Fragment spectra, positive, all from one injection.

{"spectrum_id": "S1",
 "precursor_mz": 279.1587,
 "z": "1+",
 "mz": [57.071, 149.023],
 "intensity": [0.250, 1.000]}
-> Likely formula C16H22O4 ([M+H]+, ion C16H23O4+). Likely class: Benzene and substituted derivatives. tR 10.9 min. Energy setting: 30.
Ranked candidates for C16H22O4 [M+H]+: Dibutyl phthalate, CCCCOC(=O)c1ccccc1C(=O)OCCCC (0.30); Diisobutyl phthalate, CC(C)COC(=O)c1ccccc1C(=O)OCC(C)C (0.11); none of these (0.59)
Assigned peaks: 57.071: C4H9+; 149.023: C8H5O3+ (C8H18O lost)

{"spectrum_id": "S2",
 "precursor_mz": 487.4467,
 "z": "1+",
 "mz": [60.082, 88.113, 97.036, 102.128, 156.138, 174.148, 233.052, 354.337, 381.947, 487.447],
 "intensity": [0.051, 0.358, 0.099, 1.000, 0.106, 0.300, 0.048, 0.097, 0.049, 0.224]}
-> Formula candidates: C28H59N2O4+ 0.64. If C28H59N2O4+: assigned ions: 354.337 C22H44NO2+, 174.148 C9H20NO2+, 156.138 C9H18NO+, 102.128 C6H16N+, 88.113 C5H14N+, 60.082 C3H10N+. tR 11.1 min. Energy setting: 30.

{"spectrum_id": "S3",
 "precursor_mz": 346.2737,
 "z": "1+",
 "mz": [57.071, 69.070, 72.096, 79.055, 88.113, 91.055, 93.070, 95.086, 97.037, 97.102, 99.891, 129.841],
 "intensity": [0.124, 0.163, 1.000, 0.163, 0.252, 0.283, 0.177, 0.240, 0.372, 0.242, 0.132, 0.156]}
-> The ion is C22H36NO2+. A better scan would help confirm this. tR 11.1 min. Energy setting: 30.

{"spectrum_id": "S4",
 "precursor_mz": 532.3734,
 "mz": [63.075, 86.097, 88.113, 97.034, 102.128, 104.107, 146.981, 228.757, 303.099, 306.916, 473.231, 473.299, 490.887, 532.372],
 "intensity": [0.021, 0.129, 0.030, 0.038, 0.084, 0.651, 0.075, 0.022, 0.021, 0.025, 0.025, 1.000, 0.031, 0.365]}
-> The ion is C26H56NNaO6P+. tR 10.9 min. Energy setting: 30.

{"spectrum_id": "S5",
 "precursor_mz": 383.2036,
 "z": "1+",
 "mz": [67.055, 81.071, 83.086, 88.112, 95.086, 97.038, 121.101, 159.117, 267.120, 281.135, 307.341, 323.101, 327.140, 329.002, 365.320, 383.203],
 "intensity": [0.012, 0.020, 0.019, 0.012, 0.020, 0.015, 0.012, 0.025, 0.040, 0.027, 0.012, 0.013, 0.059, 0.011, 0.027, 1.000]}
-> Tentative composition C18H32NaO7+. tR 10.9 min. Energy setting: 30.

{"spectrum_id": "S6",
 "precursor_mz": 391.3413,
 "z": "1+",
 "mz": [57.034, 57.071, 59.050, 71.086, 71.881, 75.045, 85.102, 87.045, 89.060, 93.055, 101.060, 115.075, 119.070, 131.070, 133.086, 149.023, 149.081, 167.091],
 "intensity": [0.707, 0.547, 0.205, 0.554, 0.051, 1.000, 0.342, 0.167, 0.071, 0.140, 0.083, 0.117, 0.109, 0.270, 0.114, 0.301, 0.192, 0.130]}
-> [M+H]+ of C22H46O5; a weak lead is 3-(3-hexadecoxy-2-hydroxypropoxy)propane-1,2-diol, CCCCCCCCCCCCCCCCOCC(O)COCC(O)CO or something close to it. Likely class: Glycerolipids. tR 10.8 min. Energy setting: 30.
Ranked candidates for C22H46O5 [M+H]+: 3-(3-hexadecoxy-2-hydroxypropoxy)propane-1,2-diol, CCCCCCCCCCCCCCCCOCC(O)COCC(O)CO (0.22); CC(C)CCCC(C)CCCC(C)CCCOCC(O)COCC(O)CO (0.14); none of these (0.64)
Assigned peaks: 57.034: C3H5O+; 57.071: C4H9+; 59.050: C3H7O+; 71.086: C5H11+; 75.045: C3H7O2+; 85.102: C6H13+; 87.045: C4H7O2+; 93.055: C3H9O3+; 101.060: C5H9O2+; 115.075: C6H11O2+; 119.070: C5H11O3+; 131.070: C6H11O3+; 149.081: C6H13O4+; 167.091: C6H15O5+

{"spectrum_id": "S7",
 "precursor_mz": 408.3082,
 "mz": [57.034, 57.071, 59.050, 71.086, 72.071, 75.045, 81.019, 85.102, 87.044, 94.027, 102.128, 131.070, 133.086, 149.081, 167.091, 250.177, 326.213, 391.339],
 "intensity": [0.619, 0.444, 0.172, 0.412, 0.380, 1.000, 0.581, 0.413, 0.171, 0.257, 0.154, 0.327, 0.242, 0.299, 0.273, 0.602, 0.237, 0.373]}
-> By mass alone: 133.086 C6H13O3+, 102.128 C6H16N+, 87.044 C4H7O2+, 85.102 C6H13+, 75.045 C3H7O2+. Often a marker: 133.086 (polyethylene glycol unit); isomers are possible. The spectrum may be mixed. tR 11.1 min. Energy setting: 30.

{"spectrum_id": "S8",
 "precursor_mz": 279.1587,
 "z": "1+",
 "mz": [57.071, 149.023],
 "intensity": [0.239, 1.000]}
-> Likely formula C16H22O4 ([M+H]+, ion C16H23O4+). Likely class: Benzene and substituted derivatives. tR 11.3 min. Energy setting: 30.
Ranked candidates for C16H22O4 [M+H]+: Dibutyl phthalate, CCCCOC(=O)c1ccccc1C(=O)OCCCC (0.30); Diisobutyl phthalate, CC(C)COC(=O)c1ccccc1C(=O)OCC(C)C (0.11); none of these (0.59)
Assigned peaks: 57.071: C4H9+; 149.023: C8H5O3+ (C8H18O lost)

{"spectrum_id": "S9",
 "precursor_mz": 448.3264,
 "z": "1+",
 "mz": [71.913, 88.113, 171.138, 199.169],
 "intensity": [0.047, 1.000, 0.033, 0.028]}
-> By mass alone: 88.113 C5H14N+. Formula candidates: C23H46NO7+ 0.75. tR 10.8 min. Energy setting: 30.

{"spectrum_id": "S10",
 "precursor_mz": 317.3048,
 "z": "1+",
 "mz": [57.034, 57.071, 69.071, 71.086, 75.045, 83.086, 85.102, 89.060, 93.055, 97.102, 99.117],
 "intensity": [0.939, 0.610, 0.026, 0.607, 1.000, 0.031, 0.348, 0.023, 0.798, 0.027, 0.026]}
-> Likely the lipid MG O-16:0 (C19H40O3, [M+H]+). tR 11.1 min. Energy setting: 30.
Assigned peaks: 57.034: C3H5O+; 57.071: C4H9+; 71.086: C5H11+; 75.045: C3H7O2+; 85.102: C6H13+; 93.055: C3H9O3+

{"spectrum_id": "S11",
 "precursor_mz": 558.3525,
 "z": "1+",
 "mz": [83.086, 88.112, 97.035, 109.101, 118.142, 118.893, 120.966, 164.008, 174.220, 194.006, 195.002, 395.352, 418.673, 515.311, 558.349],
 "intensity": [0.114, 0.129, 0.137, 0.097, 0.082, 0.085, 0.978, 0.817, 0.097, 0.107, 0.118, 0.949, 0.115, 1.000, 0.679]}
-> By mass alone: 88.112 C5H14N+, 83.086 C6H11+. tR 11.3 min. Energy setting: 30.

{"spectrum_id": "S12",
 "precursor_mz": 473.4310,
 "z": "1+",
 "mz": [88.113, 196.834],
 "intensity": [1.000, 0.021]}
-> By mass alone: 88.113 C5H14N+. Formula candidates: C27H57N2O4+ 0.74. tR 11.1 min. Energy setting: 30.

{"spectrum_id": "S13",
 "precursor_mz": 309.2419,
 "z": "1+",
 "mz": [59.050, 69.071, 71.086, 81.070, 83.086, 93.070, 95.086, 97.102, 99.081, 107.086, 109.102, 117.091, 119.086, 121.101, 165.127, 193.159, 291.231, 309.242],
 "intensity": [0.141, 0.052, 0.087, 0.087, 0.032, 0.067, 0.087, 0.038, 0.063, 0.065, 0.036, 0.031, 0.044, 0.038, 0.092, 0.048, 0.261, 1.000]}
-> Likely formula C19H32O3 ([M+H]+, ion C19H33O3+). tR 10.9 min. Energy setting: 30.
Ranked candidates for C19H32O3 [M+H]+: CCCCCc1cc(C)c(CCCCCCCCC(=O)O)o1 (0.30); 8-(3,4-dimethyl-5-pentylfuran-2-yl)octanoic acid, CCCCCc1oc(CCCCCCCC(=O)O)c(C)c1C (0.03); none of these (0.67)
Assigned peaks: 59.050: C3H7O+; 69.071: C5H9+; 71.086: C5H11+; 81.070: C6H9+; 83.086: C6H11+; 93.070: C7H9+; 95.086: C7H11+; 97.102: C7H13+; 99.081: C6H11O+; 107.086: C8H11+; 109.102: C8H13+; 117.091: C6H13O2+ (C13H20O lost); 119.086: C9H11+ (C10H22O3 lost); 121.101: C9H13+ (C10H20O3 lost); 165.127: C11H17O+ (C8H16O2 lost); 193.159: C13H21O+ (C6H12O2 lost); 309.242: C19H33O3+ precursor

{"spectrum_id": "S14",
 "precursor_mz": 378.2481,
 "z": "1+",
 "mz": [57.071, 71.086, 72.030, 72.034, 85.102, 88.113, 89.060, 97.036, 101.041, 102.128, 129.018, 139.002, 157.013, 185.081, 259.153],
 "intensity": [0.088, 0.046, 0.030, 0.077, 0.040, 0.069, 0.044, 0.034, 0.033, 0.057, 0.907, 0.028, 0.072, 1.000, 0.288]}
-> Likely Tributyl citrate, CCCCOC(=O)CC(O)(CC(=O)OCCCC)C(=O)OCCCC or a close isomer (C18H32O7, [M+NH4]+). Likely class: Carboxylic acids and derivatives. tR 11.2 min. Energy setting: 30.
Ranked candidates for C18H32O7 [M+NH4]+: Tributyl citrate, CCCCOC(=O)CC(O)(CC(=O)OCCCC)C(=O)OCCCC (0.35); tris(2-methylpropyl) 2-hydroxypropane-1,2,3-tricarboxylate, CC(C)COC(=O)CC(O)(CC(=O)OCC(C)C)C(=O)OCC(C)C (0.05); dibutyl 2-(1-butylperoxyethenyl)-2-hydroxybutanedioate, C=C(OOCCCC)C(O)(CC(=O)OCCCC)C(=O)OCCCC (0.03); none of these (0.57)
Assigned peaks: 57.071: C4H9+; 71.086: C5H11+; 85.102: C6H13+; 89.060: C4H9O2+; 129.018: C5H5O4+; 157.013: C6H5O5+; 185.081: C9H13O4+ (C9H23NO3 lost)

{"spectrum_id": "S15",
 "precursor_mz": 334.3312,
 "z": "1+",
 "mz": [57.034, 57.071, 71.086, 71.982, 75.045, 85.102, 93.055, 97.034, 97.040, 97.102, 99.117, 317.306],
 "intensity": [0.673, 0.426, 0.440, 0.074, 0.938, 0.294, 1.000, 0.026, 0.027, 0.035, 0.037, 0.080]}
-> Tentatively the lipid MG O-16:0 (C19H40O3, [M+NH4]+). tR 11.3 min. Energy setting: 30.
Assigned peaks: 57.034: C3H5O+; 57.071: C4H9+; 71.086: C5H11+; 75.045: C3H7O2+; 85.102: C6H13+; 93.055: C3H9O3+; 317.306: C19H41O3+ (NH3 lost)

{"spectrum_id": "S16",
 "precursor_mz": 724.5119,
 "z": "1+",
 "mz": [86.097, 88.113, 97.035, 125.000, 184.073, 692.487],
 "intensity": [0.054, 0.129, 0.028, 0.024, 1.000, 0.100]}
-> Tentative composition C37H75NO10P+. This spectrum alone may not be enough to confirm it. tR 11.1 min. Energy setting: 30.
Assigned peaks: 184.073: C5H15NO4P+; 692.487: C36H71NO9P+ (CH4O lost)

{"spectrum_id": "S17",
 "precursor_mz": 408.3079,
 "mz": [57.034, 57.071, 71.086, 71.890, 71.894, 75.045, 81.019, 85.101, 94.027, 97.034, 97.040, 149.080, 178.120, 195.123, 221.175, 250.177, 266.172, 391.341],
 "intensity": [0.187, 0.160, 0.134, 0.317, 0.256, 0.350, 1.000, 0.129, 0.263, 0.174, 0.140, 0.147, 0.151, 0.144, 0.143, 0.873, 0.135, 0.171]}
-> By mass alone: 97.040 C4H5N2O+, 85.101 C6H13+, 75.045 C3H7O2+, 71.086 C5H11+. tR 11.3 min. Energy setting: 30.

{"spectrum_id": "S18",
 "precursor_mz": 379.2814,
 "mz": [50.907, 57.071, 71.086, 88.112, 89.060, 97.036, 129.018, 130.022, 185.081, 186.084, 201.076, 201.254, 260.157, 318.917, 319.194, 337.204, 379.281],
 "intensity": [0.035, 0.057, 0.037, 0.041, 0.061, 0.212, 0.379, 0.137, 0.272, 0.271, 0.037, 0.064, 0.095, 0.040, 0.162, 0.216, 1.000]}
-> The ion is C21H40NaO4+. Another ion of the same compound would help confirm this. tR 11.0 min. Energy setting: 30.

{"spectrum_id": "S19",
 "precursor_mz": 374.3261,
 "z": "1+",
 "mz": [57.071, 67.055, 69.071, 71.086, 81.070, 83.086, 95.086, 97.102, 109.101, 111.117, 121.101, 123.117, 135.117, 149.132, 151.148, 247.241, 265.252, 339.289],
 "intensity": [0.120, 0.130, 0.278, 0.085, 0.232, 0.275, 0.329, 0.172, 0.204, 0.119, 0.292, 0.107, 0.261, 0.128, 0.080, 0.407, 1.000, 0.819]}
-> The ion is C21H44NO4+. Likely class: Glycerolipids. tR 10.7 min. Energy setting: 30.
Assigned peaks: 57.071: C4H9+; 67.055: C5H7+; 69.071: C5H9+; 71.086: C5H11+; 81.070: C6H9+; 83.086: C6H11+; 95.086: C7H11+; 97.102: C7H13+; 109.101: C8H13+; 111.117: C8H15+; 121.101: C9H13+; 123.117: C9H15+; 135.117: C10H15+; 149.132: C11H17+; 151.148: C11H19+

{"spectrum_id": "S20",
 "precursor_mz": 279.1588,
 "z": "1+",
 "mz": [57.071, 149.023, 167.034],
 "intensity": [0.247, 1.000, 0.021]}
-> Likely formula C16H22O4 ([M+H]+, ion C16H23O4+). Likely class: Benzene and substituted derivatives. tR 10.7 min. Energy setting: 30.
Ranked candidates for C16H22O4 [M+H]+: Dibutyl phthalate, CCCCOC(=O)c1ccccc1C(=O)OCCCC (0.30); Diisobutyl phthalate, CC(C)COC(=O)c1ccccc1C(=O)OCC(C)C (0.11); none of these (0.59)
Assigned peaks: 57.071: C4H9+; 149.023: C8H5O3+ (C8H18O lost)

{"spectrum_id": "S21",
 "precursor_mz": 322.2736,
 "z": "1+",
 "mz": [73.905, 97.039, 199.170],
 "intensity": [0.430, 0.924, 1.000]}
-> The ion is C20H36NO2+. tR 11.2 min. Energy setting: 30.

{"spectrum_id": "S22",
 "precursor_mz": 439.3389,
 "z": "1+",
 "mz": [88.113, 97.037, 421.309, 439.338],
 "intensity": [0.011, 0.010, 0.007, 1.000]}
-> The ion is C24H48NaO5+. Another ion of the same compound would help confirm this. tR 10.9 min. Energy setting: 30.

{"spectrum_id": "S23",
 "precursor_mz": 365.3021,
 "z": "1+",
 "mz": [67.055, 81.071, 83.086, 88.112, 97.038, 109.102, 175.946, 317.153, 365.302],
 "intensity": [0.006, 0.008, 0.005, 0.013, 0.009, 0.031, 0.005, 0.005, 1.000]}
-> Likely the lipid MG O-18:1 (C21H42O3, [M+Na]+). Another ion of the same compound would help confirm this. tR 11.3 min. Energy setting: 30.
Assigned peaks: 67.055: C5H7+; 81.071: C6H9+; 83.086: C6H11+; 109.102: C8H13+; 365.302: C21H42NaO3+ precursor

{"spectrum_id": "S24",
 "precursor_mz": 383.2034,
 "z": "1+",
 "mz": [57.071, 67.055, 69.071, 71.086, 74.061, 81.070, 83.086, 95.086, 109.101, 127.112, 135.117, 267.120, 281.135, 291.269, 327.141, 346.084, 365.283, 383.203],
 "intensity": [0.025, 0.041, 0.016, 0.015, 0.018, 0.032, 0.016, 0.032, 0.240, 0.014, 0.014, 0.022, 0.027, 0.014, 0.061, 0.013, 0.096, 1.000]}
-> [M+Na]+ of C18H32O7; best candidate, uncertain: Tributyl citrate, CCCCOC(=O)CC(O)(CC(=O)OCCCC)C(=O)OCCCC. Another ion of the same compound would help confirm this. tR 11.3 min. Energy setting: 30.
Assigned peaks: 57.071: C4H9+; 67.055: C5H7+; 69.071: C5H9+; 71.086: C5H11+; 81.070: C6H9+; 83.086: C6H11+; 95.086: C7H11+; 109.101: C8H13+; 127.112: C8H15O+; 135.117: C10H15+; 383.203: C18H32NaO7+ precursor

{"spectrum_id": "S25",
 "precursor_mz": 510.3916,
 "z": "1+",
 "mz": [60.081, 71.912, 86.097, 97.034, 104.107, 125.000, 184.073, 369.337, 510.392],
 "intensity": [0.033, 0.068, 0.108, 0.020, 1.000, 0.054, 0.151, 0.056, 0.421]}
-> Likely formula C26H56NO6P ([M+H]+, ion C26H57NO6P+). Likely class: Glycerophospholipids. tR 11.0 min. Energy setting: 30.
Assigned peaks: 86.097: C5H12N+; 104.107: C5H14NO+; 125.000: C2H6O4P+; 184.073: C5H15NO4P+; 369.337: C23H45O3+ (C3H12NO3P lost); 510.392: C26H57NO6P+ precursor

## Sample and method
Organism or sample type: Mus musculus
Instrument: Thermo Q Exactive Plus Orbitrap
Study design: Mouse N2A cells lacking Piezo1 were transfected with an empty tdTomato vector (mock), TMEM120A or TMEM120B. Lipid profiles were compared to test whether TMEM120A changes cellular lipid content, which could explain its inhibition of PIEZO2 channels.
Method: positive ionization, reversed phase lipidomics
Material: Neuro2A cells
Time: 48 hours after transfection
Strain: N2A Piezo1 knockout cell line
This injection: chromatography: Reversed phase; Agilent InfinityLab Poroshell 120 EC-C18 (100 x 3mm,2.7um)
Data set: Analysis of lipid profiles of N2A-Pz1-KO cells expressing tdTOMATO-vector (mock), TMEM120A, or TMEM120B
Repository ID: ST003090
